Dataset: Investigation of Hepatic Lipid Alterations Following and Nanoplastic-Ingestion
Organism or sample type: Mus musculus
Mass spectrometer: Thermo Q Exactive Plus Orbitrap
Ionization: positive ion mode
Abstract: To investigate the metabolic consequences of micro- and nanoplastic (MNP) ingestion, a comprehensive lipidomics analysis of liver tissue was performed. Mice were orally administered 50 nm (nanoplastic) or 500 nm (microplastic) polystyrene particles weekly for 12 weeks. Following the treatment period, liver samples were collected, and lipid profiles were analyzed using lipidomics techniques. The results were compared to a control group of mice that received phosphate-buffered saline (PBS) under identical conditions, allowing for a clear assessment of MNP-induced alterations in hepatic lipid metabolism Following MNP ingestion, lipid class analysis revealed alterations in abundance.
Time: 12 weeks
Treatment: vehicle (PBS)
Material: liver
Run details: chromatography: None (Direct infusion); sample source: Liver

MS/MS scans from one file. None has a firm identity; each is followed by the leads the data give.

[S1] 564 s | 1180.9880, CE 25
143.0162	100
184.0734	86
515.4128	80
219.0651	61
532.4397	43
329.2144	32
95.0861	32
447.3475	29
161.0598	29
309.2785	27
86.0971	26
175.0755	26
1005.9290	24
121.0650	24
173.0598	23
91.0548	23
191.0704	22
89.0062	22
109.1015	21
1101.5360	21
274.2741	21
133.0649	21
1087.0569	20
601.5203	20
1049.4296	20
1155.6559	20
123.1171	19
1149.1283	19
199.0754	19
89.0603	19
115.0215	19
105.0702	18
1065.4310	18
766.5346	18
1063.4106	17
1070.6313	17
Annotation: Fragments with one fitting formula: 109.1015 C8H13+, 105.0702 C8H9+, 95.0861 C7H11+, 91.0548 C7H7+, 89.0603 C4H9O2+, 86.0971 C5H12N+. Often a marker: 91.0548 (benzyl or tropylium), 89.0603 (polyethylene glycol unit); isomers are possible. No formula scored well. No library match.

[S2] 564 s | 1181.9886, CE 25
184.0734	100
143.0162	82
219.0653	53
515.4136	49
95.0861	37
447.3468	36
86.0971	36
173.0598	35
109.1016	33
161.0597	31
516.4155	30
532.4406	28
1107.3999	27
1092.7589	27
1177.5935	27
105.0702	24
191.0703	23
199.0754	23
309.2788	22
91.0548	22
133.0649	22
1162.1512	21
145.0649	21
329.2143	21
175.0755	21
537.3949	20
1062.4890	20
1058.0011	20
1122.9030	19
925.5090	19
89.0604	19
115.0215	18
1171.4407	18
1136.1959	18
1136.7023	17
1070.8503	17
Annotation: Fragments with one fitting formula: 109.1016 C8H13+, 105.0702 C8H9+, 95.0861 C7H11+, 91.0548 C7H7+, 89.0604 C4H9O2+, 86.0971 C5H12N+. Often a marker: 91.0548 (benzyl or tropylium), 89.0604 (polyethylene glycol unit); isomers are possible. No formula scored well. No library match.

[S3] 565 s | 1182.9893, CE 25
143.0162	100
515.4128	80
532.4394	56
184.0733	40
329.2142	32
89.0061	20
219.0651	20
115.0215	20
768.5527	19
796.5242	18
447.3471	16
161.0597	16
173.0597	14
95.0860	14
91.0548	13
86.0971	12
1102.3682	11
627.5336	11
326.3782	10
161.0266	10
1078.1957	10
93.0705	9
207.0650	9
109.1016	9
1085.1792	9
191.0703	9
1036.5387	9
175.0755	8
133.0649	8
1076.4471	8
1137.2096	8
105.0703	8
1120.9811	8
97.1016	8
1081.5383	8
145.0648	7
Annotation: Fragments with one fitting formula: 109.1016 C8H13+, 105.0703 C8H9+, 97.1016 C7H13+, 95.0860 C7H11+, 93.0705 C7H9+, 91.0548 C7H7+, 86.0971 C5H12N+. No formula scored well. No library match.

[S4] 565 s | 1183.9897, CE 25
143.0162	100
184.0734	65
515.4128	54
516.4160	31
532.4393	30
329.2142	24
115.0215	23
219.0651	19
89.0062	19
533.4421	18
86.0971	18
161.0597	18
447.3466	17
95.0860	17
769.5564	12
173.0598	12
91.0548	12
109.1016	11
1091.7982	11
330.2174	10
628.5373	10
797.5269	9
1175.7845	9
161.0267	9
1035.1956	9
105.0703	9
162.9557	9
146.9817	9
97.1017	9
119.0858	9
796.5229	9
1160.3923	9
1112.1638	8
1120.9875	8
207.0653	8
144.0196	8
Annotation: Fragments with one fitting formula: 109.1016 C8H13+, 105.0703 C8H9+, 97.1017 C7H13+, 95.0860 C7H11+, 91.0548 C7H7+, 86.0971 C5H12N+. No formula scored well. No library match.

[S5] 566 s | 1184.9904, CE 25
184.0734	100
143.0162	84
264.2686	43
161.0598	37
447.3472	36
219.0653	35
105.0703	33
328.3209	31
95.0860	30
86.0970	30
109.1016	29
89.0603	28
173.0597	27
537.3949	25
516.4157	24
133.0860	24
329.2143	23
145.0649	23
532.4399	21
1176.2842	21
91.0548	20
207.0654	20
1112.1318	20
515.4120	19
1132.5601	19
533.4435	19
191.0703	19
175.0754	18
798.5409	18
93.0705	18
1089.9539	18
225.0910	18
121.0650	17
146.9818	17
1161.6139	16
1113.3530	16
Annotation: Fragments with one fitting formula: 109.1016 C8H13+, 105.0703 C8H9+, 95.0860 C7H11+, 93.0705 C7H9+, 91.0548 C7H7+, 89.0603 C4H9O2+, 86.0970 C5H12N+. Often a marker: 91.0548 (benzyl or tropylium), 89.0603 (polyethylene glycol unit); isomers are possible. No formula scored well. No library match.

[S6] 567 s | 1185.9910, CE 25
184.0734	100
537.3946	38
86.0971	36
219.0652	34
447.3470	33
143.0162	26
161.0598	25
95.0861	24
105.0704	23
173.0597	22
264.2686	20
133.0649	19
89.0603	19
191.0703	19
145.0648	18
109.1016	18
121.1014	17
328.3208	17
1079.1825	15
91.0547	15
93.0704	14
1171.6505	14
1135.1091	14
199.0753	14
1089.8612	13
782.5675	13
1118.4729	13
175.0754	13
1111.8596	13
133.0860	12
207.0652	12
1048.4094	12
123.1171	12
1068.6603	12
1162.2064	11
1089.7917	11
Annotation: Fragments with one fitting formula: 109.1016 C8H13+, 105.0704 C8H9+, 95.0861 C7H11+, 93.0704 C7H9+, 91.0547 C7H7+, 89.0603 C4H9O2+, 86.0971 C5H12N+. Often a marker: 91.0547 (benzyl or tropylium), 89.0603 (polyethylene glycol unit); isomers are possible. No formula scored well. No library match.

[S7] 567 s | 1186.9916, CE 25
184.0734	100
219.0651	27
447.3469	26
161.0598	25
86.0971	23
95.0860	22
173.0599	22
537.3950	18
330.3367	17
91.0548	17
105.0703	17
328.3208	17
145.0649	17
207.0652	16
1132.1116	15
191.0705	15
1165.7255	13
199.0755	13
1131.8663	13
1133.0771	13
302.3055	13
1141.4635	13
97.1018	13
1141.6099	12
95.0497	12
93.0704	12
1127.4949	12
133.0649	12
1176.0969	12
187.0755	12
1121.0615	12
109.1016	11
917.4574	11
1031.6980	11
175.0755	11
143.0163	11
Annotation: Fragments with one fitting formula: 109.1016 C8H13+, 105.0703 C8H9+, 97.1018 C7H13+, 95.0860 C7H11+, 95.0497 C6H7O+, 93.0704 C7H9+, 91.0548 C7H7+, 86.0971 C5H12N+. Often a marker: 91.0548 (benzyl or tropylium); isomers are possible. No formula scored well. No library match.

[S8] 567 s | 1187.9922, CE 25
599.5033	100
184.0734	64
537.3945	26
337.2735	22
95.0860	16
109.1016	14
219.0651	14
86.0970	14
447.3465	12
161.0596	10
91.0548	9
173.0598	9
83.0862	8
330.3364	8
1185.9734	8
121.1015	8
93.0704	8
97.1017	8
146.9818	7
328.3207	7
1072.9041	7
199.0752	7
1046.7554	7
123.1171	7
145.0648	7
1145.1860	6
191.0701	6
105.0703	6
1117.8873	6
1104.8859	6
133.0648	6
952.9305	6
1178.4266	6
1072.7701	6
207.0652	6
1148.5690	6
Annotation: Fragments with one fitting formula: 109.1016 C8H13+, 105.0703 C8H9+, 97.1017 C7H13+, 95.0860 C7H11+, 93.0704 C7H9+, 91.0548 C7H7+, 86.0970 C5H12N+, 83.0862 C6H11+. No formula scored well. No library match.

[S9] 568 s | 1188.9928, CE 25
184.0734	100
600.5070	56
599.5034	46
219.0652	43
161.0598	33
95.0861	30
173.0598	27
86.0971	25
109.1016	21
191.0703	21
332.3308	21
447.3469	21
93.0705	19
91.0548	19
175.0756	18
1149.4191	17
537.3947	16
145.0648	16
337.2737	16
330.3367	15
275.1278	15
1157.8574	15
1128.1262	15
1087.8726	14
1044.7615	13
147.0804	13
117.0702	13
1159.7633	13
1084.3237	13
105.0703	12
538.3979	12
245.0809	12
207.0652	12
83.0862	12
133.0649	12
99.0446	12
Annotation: Fragments with one fitting formula: 109.1016 C8H13+, 105.0703 C8H9+, 99.0446 C5H7O2+, 95.0861 C7H11+, 93.0705 C7H9+, 91.0548 C7H7+, 86.0971 C5H12N+, 83.0862 C6H11+. Often a marker: 91.0548 (benzyl or tropylium); isomers are possible. No formula scored well. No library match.

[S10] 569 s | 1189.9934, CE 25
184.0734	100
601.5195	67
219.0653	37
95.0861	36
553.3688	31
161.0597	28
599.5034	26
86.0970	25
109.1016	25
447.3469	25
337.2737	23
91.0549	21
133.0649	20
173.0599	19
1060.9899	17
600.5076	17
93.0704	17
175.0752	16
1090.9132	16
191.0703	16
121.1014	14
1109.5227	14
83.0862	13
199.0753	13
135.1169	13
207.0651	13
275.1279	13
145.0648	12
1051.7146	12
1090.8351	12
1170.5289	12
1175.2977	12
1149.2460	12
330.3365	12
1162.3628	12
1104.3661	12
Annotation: Fragments with one fitting formula: 109.1016 C8H13+, 95.0861 C7H11+, 93.0704 C7H9+, 91.0549 C7H7+, 86.0970 C5H12N+, 83.0862 C6H11+. Often a marker: 91.0549 (benzyl or tropylium); isomers are possible. No formula scored well. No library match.

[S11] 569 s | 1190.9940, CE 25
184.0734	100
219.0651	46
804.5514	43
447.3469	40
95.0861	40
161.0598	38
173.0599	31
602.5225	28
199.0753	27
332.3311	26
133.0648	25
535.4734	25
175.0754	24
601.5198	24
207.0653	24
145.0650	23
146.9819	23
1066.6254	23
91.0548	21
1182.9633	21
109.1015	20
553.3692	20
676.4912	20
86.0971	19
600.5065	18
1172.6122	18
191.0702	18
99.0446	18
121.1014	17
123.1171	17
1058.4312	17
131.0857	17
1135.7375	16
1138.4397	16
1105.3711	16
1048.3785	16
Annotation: Fragments with one fitting formula: 109.1015 C8H13+, 99.0446 C5H7O2+, 95.0861 C7H11+, 91.0548 C7H7+, 86.0971 C5H12N+. Often a marker: 91.0548 (benzyl or tropylium); isomers are possible. No formula scored well. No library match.

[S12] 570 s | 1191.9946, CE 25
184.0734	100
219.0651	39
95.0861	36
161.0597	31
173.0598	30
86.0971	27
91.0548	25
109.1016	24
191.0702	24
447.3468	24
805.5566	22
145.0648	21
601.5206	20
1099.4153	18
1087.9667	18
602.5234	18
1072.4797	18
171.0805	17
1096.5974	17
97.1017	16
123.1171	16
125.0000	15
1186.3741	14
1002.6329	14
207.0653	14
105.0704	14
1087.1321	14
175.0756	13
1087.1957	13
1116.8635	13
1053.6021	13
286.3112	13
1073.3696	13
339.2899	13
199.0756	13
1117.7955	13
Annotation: Fragments with one fitting formula: 109.1016 C8H13+, 105.0704 C8H9+, 97.1017 C7H13+, 95.0861 C7H11+, 91.0548 C7H7+, 86.0971 C5H12N+. Often a marker: 91.0548 (benzyl or tropylium); isomers are possible. No formula scored well. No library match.

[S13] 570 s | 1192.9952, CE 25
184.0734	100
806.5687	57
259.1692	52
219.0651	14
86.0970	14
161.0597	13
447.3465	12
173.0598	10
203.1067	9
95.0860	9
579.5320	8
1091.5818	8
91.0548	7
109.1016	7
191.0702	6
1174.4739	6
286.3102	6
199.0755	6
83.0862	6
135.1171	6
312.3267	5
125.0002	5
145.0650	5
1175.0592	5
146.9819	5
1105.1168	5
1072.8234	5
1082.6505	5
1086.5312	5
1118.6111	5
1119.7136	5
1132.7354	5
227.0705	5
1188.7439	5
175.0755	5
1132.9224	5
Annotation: Fragments with one fitting formula: 109.1016 C8H13+, 95.0860 C7H11+, 91.0548 C7H7+, 86.0970 C5H12N+, 83.0862 C6H11+. No formula scored well. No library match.

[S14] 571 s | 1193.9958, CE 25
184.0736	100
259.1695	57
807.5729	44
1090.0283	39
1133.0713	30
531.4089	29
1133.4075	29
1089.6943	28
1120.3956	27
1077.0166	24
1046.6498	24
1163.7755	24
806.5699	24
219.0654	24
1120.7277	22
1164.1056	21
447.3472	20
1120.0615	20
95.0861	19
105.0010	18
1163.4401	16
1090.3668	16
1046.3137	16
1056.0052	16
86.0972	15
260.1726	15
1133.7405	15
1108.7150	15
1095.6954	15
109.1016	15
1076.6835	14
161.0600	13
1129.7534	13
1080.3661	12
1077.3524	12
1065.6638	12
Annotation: Fragments with one fitting formula: 109.1016 C8H13+, 95.0861 C7H11+, 86.0972 C5H12N+. No formula scored well. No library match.

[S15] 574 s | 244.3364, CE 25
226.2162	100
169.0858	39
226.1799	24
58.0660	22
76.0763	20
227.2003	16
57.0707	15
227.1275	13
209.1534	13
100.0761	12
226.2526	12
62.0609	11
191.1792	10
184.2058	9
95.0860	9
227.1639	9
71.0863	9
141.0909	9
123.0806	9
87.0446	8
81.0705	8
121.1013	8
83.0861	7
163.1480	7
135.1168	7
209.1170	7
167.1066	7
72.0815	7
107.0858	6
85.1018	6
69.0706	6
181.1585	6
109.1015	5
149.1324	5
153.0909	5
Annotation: No formula scored well. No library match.

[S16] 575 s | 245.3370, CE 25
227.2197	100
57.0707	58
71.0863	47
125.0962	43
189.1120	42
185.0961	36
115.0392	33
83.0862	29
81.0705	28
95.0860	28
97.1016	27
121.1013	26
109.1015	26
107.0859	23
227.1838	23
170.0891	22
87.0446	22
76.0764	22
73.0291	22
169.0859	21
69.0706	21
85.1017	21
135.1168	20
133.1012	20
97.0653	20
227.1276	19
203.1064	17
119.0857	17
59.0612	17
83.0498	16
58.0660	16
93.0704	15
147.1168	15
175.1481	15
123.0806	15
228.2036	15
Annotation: No formula scored well. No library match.
